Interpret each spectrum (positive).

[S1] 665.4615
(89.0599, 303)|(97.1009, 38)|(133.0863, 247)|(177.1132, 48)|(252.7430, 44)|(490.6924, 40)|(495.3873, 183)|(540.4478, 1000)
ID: Best ion formula, uncertain: C42H64O4P+. The selected precursor is its M+2 isotope peak. Estimated probability 0.65. RT = 6.5 min

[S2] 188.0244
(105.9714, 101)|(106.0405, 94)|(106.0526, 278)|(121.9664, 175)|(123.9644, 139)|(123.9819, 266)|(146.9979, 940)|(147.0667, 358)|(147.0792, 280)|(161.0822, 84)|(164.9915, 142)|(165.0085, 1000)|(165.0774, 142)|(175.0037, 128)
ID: Probably not a sample metabolite as such: iron adduct ion, FeC5H12N2O2+. A better scan would help confirm this. Estimated probability 0.79. RT = 6.5 min

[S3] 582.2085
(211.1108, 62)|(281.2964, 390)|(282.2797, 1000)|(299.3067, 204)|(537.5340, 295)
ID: Reads as siloxane background ion. A better scan would help confirm this. Estimated probability 0.93. RT = 6.5 min

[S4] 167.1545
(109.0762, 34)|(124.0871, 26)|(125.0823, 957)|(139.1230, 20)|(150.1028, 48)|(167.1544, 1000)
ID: Best ion formula, uncertain: C10H19N2+. This spectrum alone may not be enough to confirm it. RT = 6.6 min

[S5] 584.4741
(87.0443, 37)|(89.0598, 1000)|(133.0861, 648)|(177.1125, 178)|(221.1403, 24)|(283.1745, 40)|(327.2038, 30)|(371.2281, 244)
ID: Tentatively CCCCCCCCCCCCCCOCCOCCOCCOCCOCCOCCOCCOCCO or a related isomer (C30H62O9, [M+NH4]+). Likely class: Organooxygen compounds. Estimated probability 0.60. RT = 6.6 min.
Annotated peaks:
- 89.0598 C4H9O2+
- 133.0861 C6H13O3+
- 177.1125 C8H17O4+
- 283.1745 C12H27O7+
- 371.2281 C16H35O9+
Possible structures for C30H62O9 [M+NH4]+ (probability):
- CCCCCCCCCCCCCCOCCOCCOCCOCCOCCOCCOCCOCCO: 0.60
- other: 0.40

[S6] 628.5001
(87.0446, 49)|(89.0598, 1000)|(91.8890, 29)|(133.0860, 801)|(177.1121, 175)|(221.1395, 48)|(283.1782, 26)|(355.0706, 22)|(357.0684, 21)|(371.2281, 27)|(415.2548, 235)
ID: Tentatively CCCCCCCCCCCCCCOCCOCCOCCOCCOCCOCCOCCOCCOCCO or a related isomer (C32H66O10, [M+NH4]+). Likely class: Organooxygen compounds. Estimated probability 0.66. RT = 6.6 min.
Annotated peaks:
- 87.0446 C4H7O2+
- 89.0598 C4H9O2+
- 133.0860 C6H13O3+
- 177.1121 C8H17O4+
- 221.1395 C10H21O5+
- 415.2548 C18H39O10+
Possible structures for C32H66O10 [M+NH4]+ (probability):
- CCCCCCCCCCCCCCOCCOCCOCCOCCOCCOCCOCCOCCOCCO: 0.66
- other: 0.34

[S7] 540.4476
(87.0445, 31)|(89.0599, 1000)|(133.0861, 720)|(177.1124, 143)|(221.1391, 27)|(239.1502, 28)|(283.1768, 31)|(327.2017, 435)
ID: Tentatively CCCCCCCCCCCCCCOCCOCCOCCOCCOCCOCCOCCO or a related isomer (C28H58O8, [M+NH4]+). Likely class: Organooxygen compounds. Estimated probability 0.61. RT = 6.6 min.
Annotated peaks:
- 327.2017 C14H31O8+
Possible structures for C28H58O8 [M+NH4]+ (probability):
- CCCCCCCCCCCCCCOCCOCCOCCOCCOCCOCCOCCO: 0.61
- other: 0.39

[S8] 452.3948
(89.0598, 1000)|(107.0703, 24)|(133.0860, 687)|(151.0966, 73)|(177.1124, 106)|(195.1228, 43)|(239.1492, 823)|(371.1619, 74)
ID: Likely CCCCCCCCCCCCCCOCCOCCOCCOCCOCCO or a close isomer (C24H50O6, [M+NH4]+). Likely class: Organooxygen compounds. Estimated probability 0.75. RT = 6.6 min.
Annotated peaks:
- 151.0966 C6H15O4+
- 195.1228 C8H19O5+
- 239.1492 C10H23O6+
Possible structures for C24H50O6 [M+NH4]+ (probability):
- CCCCCCCCCCCCCCOCCOCCOCCOCCOCCO: 0.75
- other: 0.25

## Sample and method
Instrument: Q Exactive
Study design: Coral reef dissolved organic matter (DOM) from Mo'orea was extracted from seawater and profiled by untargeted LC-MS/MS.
Run type: blank
Method: Q Exactive LC-MS/MS, PPL extract
Data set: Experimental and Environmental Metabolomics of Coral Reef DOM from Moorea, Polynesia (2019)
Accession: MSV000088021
